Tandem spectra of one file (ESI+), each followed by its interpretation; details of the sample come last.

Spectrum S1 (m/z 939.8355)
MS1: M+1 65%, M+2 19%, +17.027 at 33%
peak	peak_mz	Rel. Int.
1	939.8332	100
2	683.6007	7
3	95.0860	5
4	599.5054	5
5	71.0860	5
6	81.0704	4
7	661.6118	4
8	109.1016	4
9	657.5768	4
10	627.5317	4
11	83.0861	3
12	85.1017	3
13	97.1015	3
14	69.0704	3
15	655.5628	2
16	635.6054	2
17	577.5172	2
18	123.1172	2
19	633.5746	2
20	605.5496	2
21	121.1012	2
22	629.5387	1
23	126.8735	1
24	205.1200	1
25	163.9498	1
The ion is C59H112NaO6+. (p = 0.99). tR 15.6 min.
Peak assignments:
939.8332 C59H112NaO6+ (precursor)
661.6118 C41H82NaO4+
627.5317 C39H72NaO4+
605.5496 C37H74NaO4+
599.5054 C37H68NaO4+
577.5172 C35H70NaO4+
205.1200 C11H18NaO2+
123.1172 C9H15+
121.1012 C9H13+
109.1016 C8H13+
97.1015 C7H13+
95.0860 C7H11+
85.1017 C6H13+
83.0861 C6H11+
81.0704 C6H9+
71.0860 C5H11+
69.0704 C5H9+

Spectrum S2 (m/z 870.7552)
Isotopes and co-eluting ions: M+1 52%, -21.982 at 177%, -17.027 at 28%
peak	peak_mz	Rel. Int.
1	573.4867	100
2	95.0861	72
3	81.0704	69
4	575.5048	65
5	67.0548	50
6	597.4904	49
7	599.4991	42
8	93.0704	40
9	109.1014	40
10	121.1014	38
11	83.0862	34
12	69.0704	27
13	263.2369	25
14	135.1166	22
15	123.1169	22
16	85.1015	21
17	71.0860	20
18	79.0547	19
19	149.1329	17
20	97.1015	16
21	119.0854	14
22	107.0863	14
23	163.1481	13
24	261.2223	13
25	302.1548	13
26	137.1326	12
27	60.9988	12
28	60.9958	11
The ion is C55H100NO6+. Likely class: Glycerolipids. (p = 1.00). tR 15.6 min.
Peak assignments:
597.4904 C39H65O4+
575.5048 C37H67O4+
302.1548 C21H20NO+
263.2369 C18H31O+
261.2223 C18H29O+
163.1481 C12H19+
149.1329 C11H17+
137.1326 C10H17+
135.1166 C10H15+
123.1169 C9H15+
121.1014 C9H13+
119.0854 C9H11+
109.1014 C8H13+
107.0863 C8H11+
97.1015 C7H13+
95.0861 C7H11+
93.0704 C7H9+
85.1015 C6H13+
83.0862 C6H11+
81.0704 C6H9+
79.0547 C6H7+
71.0860 C5H11+
69.0704 C5H9+
67.0548 C5H7+

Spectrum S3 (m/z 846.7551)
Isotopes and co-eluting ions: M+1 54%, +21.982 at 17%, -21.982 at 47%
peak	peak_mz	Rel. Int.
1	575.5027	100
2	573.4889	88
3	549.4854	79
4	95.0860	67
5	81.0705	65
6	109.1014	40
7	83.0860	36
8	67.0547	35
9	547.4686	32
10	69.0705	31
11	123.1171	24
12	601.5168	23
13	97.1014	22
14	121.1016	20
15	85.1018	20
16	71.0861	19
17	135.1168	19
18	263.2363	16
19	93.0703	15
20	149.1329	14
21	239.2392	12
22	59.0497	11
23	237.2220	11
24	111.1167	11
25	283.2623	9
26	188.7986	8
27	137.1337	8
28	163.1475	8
The ion is C53H100NO6+. (p = 1.00). tR 15.7 min.
Peak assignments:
573.4889 C37H65O4+
237.2220 C16H29O+
149.1329 C11H17+
137.1337 C10H17+
135.1168 C10H15+
123.1171 C9H15+
121.1016 C9H13+
111.1167 C8H15+
109.1014 C8H13+
97.1014 C7H13+
95.0860 C7H11+
93.0703 C7H9+
85.1018 C6H13+
83.0860 C6H11+
81.0705 C6H9+
71.0861 C5H11+
69.0705 C5H9+
67.0547 C5H7+
59.0497 C3H7O+

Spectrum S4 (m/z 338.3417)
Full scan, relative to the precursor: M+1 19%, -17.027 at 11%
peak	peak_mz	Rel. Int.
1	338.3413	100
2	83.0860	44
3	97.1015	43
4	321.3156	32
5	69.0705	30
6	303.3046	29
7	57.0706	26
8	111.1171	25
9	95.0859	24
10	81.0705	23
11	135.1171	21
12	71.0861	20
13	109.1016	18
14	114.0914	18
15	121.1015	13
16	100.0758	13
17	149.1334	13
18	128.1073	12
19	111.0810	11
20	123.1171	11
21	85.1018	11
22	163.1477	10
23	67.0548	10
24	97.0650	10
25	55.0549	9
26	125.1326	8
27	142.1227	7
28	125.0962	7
C22H44NO+; most likely C22H43NO as [M+H]+. No structure assigned. Likely class: Fatty Acyls. (p = 0.95). tR 15.7 min.
Peak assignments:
338.3413 C22H44NO+ (precursor)
321.3156 C22H41O+
303.3046 C22H39+
163.1477 C12H19+
149.1334 C11H17+
142.1227 C8H16NO+
135.1171 C10H15+
128.1073 C7H14NO+
125.1326 C9H17+
125.0962 C8H13O+
123.1171 C9H15+
121.1015 C9H13+
114.0914 C6H12NO+
111.1171 C8H15+
111.0810 C7H11O+
109.1016 C8H13+
100.0758 C5H10NO+
97.1015 C7H13+
97.0650 C6H9O+
95.0859 C7H11+
85.1018 C6H13+
83.0860 C6H11+
81.0705 C6H9+
71.0861 C5H11+
69.0705 C5H9+
67.0548 C5H7+
57.0706 C4H9+
55.0549 C4H7+

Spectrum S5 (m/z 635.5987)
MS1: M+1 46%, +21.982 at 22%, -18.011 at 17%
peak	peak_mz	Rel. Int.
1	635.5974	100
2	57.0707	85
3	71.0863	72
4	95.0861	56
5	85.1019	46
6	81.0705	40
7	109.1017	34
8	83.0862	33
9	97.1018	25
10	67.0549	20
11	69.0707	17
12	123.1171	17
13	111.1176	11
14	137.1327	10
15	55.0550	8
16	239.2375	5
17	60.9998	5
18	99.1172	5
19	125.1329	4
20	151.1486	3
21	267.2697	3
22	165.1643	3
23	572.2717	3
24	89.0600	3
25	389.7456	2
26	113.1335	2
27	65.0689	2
Ion formula probably C41H79O4+. tR 15.8 min.
Peak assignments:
635.5974 C41H79O4+ (precursor)
239.2375 C16H31O+
137.1327 C10H17+
125.1329 C9H17+
123.1171 C9H15+
111.1176 C8H15+
109.1017 C8H13+
99.1172 C7H15+
97.1018 C7H13+
95.0861 C7H11+
85.1019 C6H13+
83.0862 C6H11+
81.0705 C6H9+
71.0863 C5H11+
69.0707 C5H9+
67.0549 C5H7+
57.0707 C4H9+
55.0550 C4H7+

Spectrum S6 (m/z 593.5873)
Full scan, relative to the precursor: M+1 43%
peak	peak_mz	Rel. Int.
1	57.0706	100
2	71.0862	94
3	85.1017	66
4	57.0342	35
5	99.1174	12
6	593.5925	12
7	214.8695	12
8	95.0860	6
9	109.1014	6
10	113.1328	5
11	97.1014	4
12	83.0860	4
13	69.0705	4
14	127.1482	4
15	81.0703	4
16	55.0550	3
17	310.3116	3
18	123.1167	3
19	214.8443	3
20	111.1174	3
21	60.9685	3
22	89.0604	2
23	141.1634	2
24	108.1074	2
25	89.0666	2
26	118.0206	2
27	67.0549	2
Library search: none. Ranked ion formulas (unconfirmed): C39H77O3+ (88% of fragment height). Top candidate: [M+H]+ of C39H76O3. If C39H77O3+: peaks explained: 113.1328 C8H17+, 109.1014 C8H13+, 99.1174 C7H15+, 97.1014 C7H13+, 95.0860 C7H11+, 85.1017 C6H13+, 83.0860 C6H11+, 71.0862 C5H11+, 69.0705 C5H9+, 57.0706 C4H9+, 57.0342 C3H5O+. tR 15.9 min.

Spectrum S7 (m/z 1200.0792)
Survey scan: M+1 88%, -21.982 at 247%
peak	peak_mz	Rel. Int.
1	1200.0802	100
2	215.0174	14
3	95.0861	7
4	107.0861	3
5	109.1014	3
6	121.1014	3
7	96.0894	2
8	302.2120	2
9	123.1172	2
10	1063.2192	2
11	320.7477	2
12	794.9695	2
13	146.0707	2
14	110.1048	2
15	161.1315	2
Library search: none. No confident formula. By mass alone: 123.1172 C9H15+, 121.1014 C9H13+, 109.1014 C8H13+, 107.0861 C8H11+, 95.0861 C7H11+. tR 16.1 min.

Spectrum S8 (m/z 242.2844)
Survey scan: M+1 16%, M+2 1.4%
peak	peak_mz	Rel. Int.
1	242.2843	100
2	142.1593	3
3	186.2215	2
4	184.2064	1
[M]+ of C16H36N; probably Tetrabutylammonium, CCCC[N+](CCCC)(CCCC)CCCC or a near isomer. Likely class: Organonitrogen compounds. (p = 0.88). tR 16.1 min.
Peak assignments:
242.2843 C16H36N+ (precursor)
186.2215 C12H28N+
184.2064 C12H26N+
142.1593 C9H20N+
Chance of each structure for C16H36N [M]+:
Tetrabutylammonium, CCCC[N+](CCCC)(CCCC)CCCC, p=48%
none of these, p=52%

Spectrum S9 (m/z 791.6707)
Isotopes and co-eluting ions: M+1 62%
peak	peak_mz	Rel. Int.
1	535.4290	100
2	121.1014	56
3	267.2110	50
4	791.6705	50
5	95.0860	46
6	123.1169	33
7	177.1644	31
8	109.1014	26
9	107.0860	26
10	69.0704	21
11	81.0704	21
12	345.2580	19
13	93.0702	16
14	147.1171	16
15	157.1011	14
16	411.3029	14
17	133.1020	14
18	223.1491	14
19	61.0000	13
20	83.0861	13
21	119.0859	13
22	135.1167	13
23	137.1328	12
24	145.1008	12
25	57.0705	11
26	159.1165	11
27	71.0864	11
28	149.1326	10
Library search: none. No confident formula. By mass alone: 157.1011 C12H13+, 149.1326 C11H17+, 147.1171 C11H15+, 137.1328 C10H17+, 135.1167 C10H15+, 133.1020 C10H13+, 123.1169 C9H15+, 121.1014 C9H13+, 119.0859 C9H11+, 109.1014 C8H13+, 107.0860 C8H11+, 95.0860 C7H11+, 93.0702 C7H9+, 83.0861 C6H11+, 81.0704 C6H9+, 71.0864 C5H11+, 69.0704 C5H9+, 57.0705 C4H9+. tR 16.1 min.

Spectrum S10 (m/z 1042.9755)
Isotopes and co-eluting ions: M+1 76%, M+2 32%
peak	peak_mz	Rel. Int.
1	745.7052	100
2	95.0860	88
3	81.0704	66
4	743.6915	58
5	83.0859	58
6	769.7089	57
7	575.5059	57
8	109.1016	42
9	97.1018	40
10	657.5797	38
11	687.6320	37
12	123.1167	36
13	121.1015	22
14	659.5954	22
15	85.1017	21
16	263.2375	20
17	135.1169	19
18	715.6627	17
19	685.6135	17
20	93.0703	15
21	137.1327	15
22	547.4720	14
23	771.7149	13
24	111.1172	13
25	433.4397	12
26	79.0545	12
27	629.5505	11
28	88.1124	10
The ion is C67H128NO6+. (p = 0.99). tR 16.3 min.
Peak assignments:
769.7089 C51H93O4+
743.6915 C49H91O4+
715.6627 C47H87O4+
687.6320 C45H83O4+
685.6135 C45H81O4+
629.5505 C41H73O4+
575.5059 C37H67O4+
263.2375 C18H31O+
137.1327 C10H17+
135.1169 C10H15+
123.1167 C9H15+
121.1015 C9H13+
111.1172 C8H15+
109.1016 C8H13+
97.1018 C7H13+
95.0860 C7H11+
93.0703 C7H9+
85.1017 C6H13+
83.0859 C6H11+
81.0704 C6H9+
79.0545 C6H7+

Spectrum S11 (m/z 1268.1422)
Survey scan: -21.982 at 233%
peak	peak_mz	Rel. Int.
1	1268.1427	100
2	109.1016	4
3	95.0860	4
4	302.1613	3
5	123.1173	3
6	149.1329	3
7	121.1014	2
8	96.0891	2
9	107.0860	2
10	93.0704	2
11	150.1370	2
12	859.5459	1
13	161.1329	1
C90H148NaO+; most likely C90H148O as [M+Na]+. No structure assigned. This ion alone may not settle the call. (p = 0.75). tR 16.5 min.
Peak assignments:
1268.1427 C90H148NaO+ (precursor)
161.1329 C12H17+
149.1329 C11H17+
123.1173 C9H15+
121.1014 C9H13+
109.1016 C8H13+
107.0860 C8H11+
95.0860 C7H11+
93.0704 C7H9+

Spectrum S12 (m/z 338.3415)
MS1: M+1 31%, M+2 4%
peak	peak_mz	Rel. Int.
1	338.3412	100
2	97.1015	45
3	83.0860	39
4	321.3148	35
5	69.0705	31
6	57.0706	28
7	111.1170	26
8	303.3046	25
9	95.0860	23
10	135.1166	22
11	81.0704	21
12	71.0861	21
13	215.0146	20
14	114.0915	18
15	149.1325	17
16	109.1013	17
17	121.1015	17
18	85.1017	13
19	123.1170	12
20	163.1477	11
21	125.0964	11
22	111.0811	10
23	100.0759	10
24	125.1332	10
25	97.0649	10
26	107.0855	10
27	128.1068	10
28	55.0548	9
C22H44NO+; most likely C22H43NO as [M+H]+. No structure assigned. Likely class: Fatty Acyls. (p = 0.95). tR 16.5 min.
Peak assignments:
338.3412 C22H44NO+ (precursor)
303.3046 C22H39+
149.1325 C11H17+
135.1166 C10H15+
128.1068 C7H14NO+
125.1332 C9H17+
125.0964 C8H13O+
123.1170 C9H15+
121.1015 C9H13+
114.0915 C6H12NO+
111.1170 C8H15+
111.0811 C7H11O+
109.1013 C8H13+
107.0855 C8H11+
100.0759 C5H10NO+
97.1015 C7H13+
97.0649 C6H9O+
95.0860 C7H11+
85.1017 C6H13+
83.0860 C6H11+
81.0704 C6H9+
71.0861 C5H11+
69.0705 C5H9+
57.0706 C4H9+
55.0548 C4H7+

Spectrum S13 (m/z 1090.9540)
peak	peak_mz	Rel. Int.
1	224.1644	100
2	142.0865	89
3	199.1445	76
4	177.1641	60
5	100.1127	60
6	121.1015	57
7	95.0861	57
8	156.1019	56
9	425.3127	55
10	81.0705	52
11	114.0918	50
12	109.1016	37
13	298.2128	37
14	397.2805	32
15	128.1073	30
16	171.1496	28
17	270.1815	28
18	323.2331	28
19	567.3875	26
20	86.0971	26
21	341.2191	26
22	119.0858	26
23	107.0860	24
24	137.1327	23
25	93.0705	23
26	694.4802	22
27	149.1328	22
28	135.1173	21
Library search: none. No confident formula. By mass alone: 171.1496 C9H19N2O+, 149.1328 C11H17+, 142.0865 C7H12NO2+, 137.1327 C10H17+, 135.1173 C10H15+, 128.1073 C7H14NO+, 121.1015 C9H13+, 119.0858 C9H11+, 114.0918 C6H12NO+, 109.1016 C8H13+, 107.0860 C8H11+, 100.1127 C6H14N+, 95.0861 C7H11+, 93.0705 C7H9+, 86.0971 C5H12N+, 81.0705 C6H9+. The spectrum may be mixed. tR 16.5 min.

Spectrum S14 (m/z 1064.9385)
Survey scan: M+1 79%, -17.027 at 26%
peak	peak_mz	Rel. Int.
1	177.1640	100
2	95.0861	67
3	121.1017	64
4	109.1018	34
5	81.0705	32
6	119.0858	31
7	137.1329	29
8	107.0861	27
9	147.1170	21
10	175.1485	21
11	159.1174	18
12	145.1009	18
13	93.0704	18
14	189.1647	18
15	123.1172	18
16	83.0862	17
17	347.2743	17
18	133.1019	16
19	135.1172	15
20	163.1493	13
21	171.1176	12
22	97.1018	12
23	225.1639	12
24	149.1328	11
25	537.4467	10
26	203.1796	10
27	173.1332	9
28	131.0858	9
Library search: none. No confident formula. By mass alone: 173.1332 C13H17+, 171.1176 C13H15+, 163.1493 C12H19+, 159.1174 C12H15+, 149.1328 C11H17+, 147.1170 C11H15+, 137.1329 C10H17+, 135.1172 C10H15+, 133.1019 C10H13+, 131.0858 C10H11+, 123.1172 C9H15+, 121.1017 C9H13+, 119.0858 C9H11+, 109.1018 C8H13+, 107.0861 C8H11+, 97.1018 C7H13+, 95.0861 C7H11+, 93.0704 C7H9+, 83.0862 C6H11+, 81.0705 C6H9+. tR 16.6 min.

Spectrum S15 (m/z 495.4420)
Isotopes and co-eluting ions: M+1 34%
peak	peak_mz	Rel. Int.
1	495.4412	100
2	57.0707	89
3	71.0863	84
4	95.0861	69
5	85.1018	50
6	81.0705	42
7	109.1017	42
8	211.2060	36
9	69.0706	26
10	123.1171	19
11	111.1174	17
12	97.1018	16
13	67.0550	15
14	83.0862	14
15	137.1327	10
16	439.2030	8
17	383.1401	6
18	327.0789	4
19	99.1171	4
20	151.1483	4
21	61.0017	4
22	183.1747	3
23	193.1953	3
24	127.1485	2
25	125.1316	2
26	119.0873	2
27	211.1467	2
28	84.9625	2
Ion formula probably C31H59O4+. tR 16.8 min.
Peak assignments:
495.4412 C31H59O4+ (precursor)
211.2060 C14H27O+
151.1483 C11H19+
137.1327 C10H17+
123.1171 C9H15+
111.1174 C8H15+
109.1017 C8H13+
99.1171 C7H15+
97.1018 C7H13+
95.0861 C7H11+
85.1018 C6H13+
83.0862 C6H11+
81.0705 C6H9+
71.0863 C5H11+
69.0706 C5H9+
67.0550 C5H7+
57.0707 C4H9+

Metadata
Organism: Mus musculus
Acquired on: Thermo Q Exactive HF-X Orbitrap
Study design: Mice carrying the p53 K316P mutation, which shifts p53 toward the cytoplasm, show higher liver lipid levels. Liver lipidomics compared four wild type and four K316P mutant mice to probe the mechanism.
Genotype: wild type
Strain: C57BL/6J
Material: liver
Extract: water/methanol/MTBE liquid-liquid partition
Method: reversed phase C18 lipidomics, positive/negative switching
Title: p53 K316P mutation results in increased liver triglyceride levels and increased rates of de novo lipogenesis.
